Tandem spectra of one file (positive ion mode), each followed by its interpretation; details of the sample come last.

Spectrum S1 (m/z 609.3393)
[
57.071   124
58.043   89
73.028   121 C3H5O2+
73.065   35 C4H9O+
87.043   25 C4H7O2+
88.048   23
89.059   79
117.093   34
133.087   48
157.014   76
157.040   6
161.097   35
162.102   15
177.126   153 C12H17O+
179.135   6
193.011   36 C7H6NaO5+
242.888   53
253.842   83
253.878   8
285.145   12 C16H22NaO3+
298.308   34
316.158   37
347.186   9
373.199   218
391.210   37
423.248   84 C25H36NaO4+
523.227   36 C28H36NaO8+
579.297   30
609.337   1000 C34H50NaO8+ (precursor)
]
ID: Ion C34H50NaO8+, likely [M+Na]+ of C34H50O8; structure open. RT = 4.7 min.
Candidates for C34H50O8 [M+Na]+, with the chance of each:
30% Cc1cc(CCC(=O)OCCOCCOCCOC(=O)CCc2cc(C)c(O)c(C(C)(C)C)c2)cc(C(C)(C)C)c1O
5% Cc1cc(CCC(=O)OCCOCCOCCOC(=O)CCc2cc(C)c(O)c(C(C)(C)C)c2)cc(CC(C)C)c1O
4% Cc1cc(CCC(=O)OCCOCCOCCOC(=O)CCc2cc(C)c(O)c(CC(C)C)c2)cc(CC(C)C)c1O
3% Cc1cc(CC(CCOCCOCCC(Cc2cc(C)c(O)c(C(C)(C)C)c2)C(=O)O)C(=O)O)cc(C(C)(C)C)c1O
58% none of these

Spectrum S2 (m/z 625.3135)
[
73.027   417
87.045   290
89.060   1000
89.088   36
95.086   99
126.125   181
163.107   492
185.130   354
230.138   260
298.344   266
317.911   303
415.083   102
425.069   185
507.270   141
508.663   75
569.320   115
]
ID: Fragments with one fitting formula: 163.107 C6H15N2O3+, 95.086 C7H11+, 89.060 C4H9O2+. Formula: undetermined. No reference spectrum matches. RT = 4.7 min

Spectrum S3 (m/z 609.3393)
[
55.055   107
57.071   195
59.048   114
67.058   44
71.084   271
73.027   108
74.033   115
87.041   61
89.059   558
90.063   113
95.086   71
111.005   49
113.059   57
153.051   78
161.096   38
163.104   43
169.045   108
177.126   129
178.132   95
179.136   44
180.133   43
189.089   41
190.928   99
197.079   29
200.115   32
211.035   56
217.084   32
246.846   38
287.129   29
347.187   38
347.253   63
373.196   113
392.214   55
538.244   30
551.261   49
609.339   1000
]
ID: Best ion formula, uncertain: C34H50NaO8+. This scan alone may not settle the call. RT = 4.8 min

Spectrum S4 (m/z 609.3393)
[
55.053   91
58.043   67
59.047   193
67.015   118 C2H4NaO+
71.085   182 C5H11+
73.028   386 C3H5O2+
80.055   120
87.044   268 C4H7O2+
89.060   726
90.062   113
166.061   40
174.061   60
177.127   496 C12H17O+
184.071   24
206.977   52
233.067   35
250.875   21
259.126   59
273.109   57 C14H18NaO4+
303.111   61
329.167   20
331.155   15
347.179   21
373.193   29
374.247   54
391.207   51 C20H32NaO6+
429.282   37
565.279   31 C31H42NaO8+
579.299   69
609.338   1000 C34H50NaO8+ (precursor)
]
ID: [M+Na]+ of C34H50O8; a weak lead is Cc1cc(CCC(=O)OCCOCCOCCOC(=O)CCc2cc(C)c(O)c(C(C)(C)C)c2)cc(C(C)(C)C)c1O or something close to it. RT = 4.8 min.
Candidates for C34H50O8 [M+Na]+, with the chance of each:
43% Cc1cc(CCC(=O)OCCOCCOCCOC(=O)CCc2cc(C)c(O)c(C(C)(C)C)c2)cc(C(C)(C)C)c1O
57% none of these

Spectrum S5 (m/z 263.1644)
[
55.019   25
55.054   42 C4H7+
79.054   30
87.044   143 C4H7O2+
91.055   36
93.069   39
102.047   32
105.070   559 C8H9+
117.069   73 C9H9+
119.084   20
128.062   29
131.084   48
133.064   213 C9H9O+
133.100   136
143.085   68 C11H11+
144.088   25
145.102   27
146.071   60
147.080   78 C10H11O+
159.078   25
161.096   1000 C11H13O+
162.099   107
163.106   48
177.128   196 C12H17O+
178.130   31
179.130   53
]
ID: Best ion formula, uncertain: C16H23O3+. RT = 4.8 min

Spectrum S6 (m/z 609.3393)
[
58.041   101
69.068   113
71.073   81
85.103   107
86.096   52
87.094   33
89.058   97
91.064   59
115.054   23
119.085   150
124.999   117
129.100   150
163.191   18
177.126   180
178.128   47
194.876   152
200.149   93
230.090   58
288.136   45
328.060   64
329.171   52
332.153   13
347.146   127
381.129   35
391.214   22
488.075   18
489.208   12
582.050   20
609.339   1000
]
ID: Fragments with one fitting formula: 119.085 C9H11+, 115.054 C9H7+, 86.096 C5H12N+. Formula: undetermined. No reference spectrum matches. RT = 4.9 min

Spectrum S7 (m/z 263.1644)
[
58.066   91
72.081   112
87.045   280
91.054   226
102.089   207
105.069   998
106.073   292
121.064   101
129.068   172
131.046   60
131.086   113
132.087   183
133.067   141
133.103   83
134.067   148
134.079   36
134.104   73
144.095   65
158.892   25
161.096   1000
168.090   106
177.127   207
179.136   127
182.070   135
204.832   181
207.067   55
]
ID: Ion C16H23O3+, likely [M+H]+ of C16H22O3; structure open. RT = 4.9 min

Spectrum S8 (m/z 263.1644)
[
67.055   130
77.040   731
79.054   846 C6H7+
91.054   387 C7H7+
92.055   170
105.069   1000 C8H9+
117.070   314 C9H9+
118.077   424 C9H10+•
133.059   187
145.063   294
161.098   163
180.063   143
]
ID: Best ion formula, uncertain: C16H23O3+. This scan alone may not settle the call. RT = 4.9 min

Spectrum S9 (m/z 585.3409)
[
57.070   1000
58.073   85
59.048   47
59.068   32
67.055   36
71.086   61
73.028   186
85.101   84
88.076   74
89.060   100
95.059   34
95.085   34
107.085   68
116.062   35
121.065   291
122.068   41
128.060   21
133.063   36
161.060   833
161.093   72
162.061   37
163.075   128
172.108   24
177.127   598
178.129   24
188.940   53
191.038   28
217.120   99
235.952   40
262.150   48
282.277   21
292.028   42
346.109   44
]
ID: Fragments with one fitting formula: 107.085 C8H11+, 89.060 C4H9O2+, 88.076 C4H10NO+, 85.101 C6H13+, 73.028 C3H5O2+, 71.086 C5H11+, 57.070 C4H9+. Formula: undetermined. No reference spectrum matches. RT = 4.9 min

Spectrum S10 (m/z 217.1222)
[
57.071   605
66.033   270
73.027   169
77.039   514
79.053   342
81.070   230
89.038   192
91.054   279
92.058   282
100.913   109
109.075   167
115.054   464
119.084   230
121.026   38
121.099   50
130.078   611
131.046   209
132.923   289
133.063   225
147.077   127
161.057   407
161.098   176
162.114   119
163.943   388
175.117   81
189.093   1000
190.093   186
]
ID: Ion C14H17O2+, likely [M+H]+ of C14H16O2; structure open. Some main peaks are unassigned, so the spectrum may be mixed. RT = 4.9 min

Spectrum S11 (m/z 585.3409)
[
57.070   120 C4H9+
73.029   31
80.057   37
85.101   38
87.044   67 C4H7O2+
89.059   148
133.086   35
161.059   115 C10H9O2+
177.109   32
178.117   21
191.135   24
191.769   36
207.099   55
217.122   1000 C14H17O2+
218.126   235
219.128   29
221.135   37
263.162   102
267.267   30
311.288   27
]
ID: Best ion formula, uncertain: C34H49O8+. RT = 4.9 min.
Candidates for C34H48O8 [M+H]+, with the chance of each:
19% Cc1cc(C=CC(=O)OCCOCCOCCOC(=O)CCc2cc(C)c(O)c(C(C)(C)C)c2)cc(C(C)(C)C)c1O (in silico)
81% none of these

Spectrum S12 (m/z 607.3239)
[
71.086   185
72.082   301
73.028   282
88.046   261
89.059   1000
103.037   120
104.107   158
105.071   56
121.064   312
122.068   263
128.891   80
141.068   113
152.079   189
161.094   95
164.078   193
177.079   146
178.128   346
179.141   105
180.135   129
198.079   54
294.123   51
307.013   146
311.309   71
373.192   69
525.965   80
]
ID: Best ion formula, uncertain: C34H48NaO8+. RT = 5.0 min

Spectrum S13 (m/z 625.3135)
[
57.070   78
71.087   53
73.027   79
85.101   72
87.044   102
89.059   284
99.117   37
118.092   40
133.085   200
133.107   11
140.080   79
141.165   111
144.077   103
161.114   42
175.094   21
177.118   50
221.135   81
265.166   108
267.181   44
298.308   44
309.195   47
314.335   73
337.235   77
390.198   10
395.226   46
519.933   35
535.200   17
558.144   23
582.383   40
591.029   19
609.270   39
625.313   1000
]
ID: Best ion formula, uncertain: C34H50KO8+. Another ion of the same compound would help confirm this. RT = 5.0 min

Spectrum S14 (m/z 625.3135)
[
71.084   130
72.042   105
85.100   60
89.059   1000
90.062   42
102.065   29
133.085   107
147.063   97
177.092   81
177.109   43
184.075   28
207.117   60 C16H15+
213.164   176 C16H21+
286.274   27
314.339   29
392.042   103
425.984   34
440.296   38
443.116   126
546.257   43
560.467   66
571.282   29
586.279   104
]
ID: Tentatively Cc1cc(CCC(=O)OCCOCCOCCOC(=O)CCc2cc(C)c(O)c(C(C)(C)C)c2)cc(C(C)(C)C)c1O (C34H50O8, [M+K]+). Likely class: Benzene and substituted derivatives. Another ion of the same compound would help confirm this. RT = 5.0 min

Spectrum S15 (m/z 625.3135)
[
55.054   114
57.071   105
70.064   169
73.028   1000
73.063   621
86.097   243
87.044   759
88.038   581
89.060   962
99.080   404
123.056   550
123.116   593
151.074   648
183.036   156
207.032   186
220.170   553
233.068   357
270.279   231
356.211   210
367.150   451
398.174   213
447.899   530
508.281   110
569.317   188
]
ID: Fragments with one fitting formula: 89.060 C4H9O2+, 88.038 C3H6NO2+, 87.044 C4H7O2+, 86.097 C5H12N+, 73.028 C3H5O2+, 70.064 C4H8N+, 55.054 C4H7+. Formula: undetermined. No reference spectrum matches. RT = 5.0 min

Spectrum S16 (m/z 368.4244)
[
57.070   372 C4H9+
58.065   485 C3H8N+
60.026   129
60.082   1000 C3H10N+
69.069   220 C5H9+
71.084   271
73.045   192
74.094   56
89.058   47
101.041   200
121.099   67
145.101   99
171.093   62
175.933   96
177.128   162
183.083   44
185.039   46
188.082   50
195.115   102
226.168   200
227.139   185
246.126   153
282.850   78
294.052   58
338.196   30
368.423   519 C25H54N+ (precursor)
]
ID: Composition C25H54N+; not identified further. Likely class: Organonitrogen compounds. RT = 5.0 min.
Candidates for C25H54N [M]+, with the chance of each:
30% docosyl(trimethyl)azanium, CCCCCCCCCCCCCCCCCCCCCC[N+](C)(C)C
70% none of these

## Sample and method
Mass spectrometer: 6545 Q-TOF LC/MS
Sample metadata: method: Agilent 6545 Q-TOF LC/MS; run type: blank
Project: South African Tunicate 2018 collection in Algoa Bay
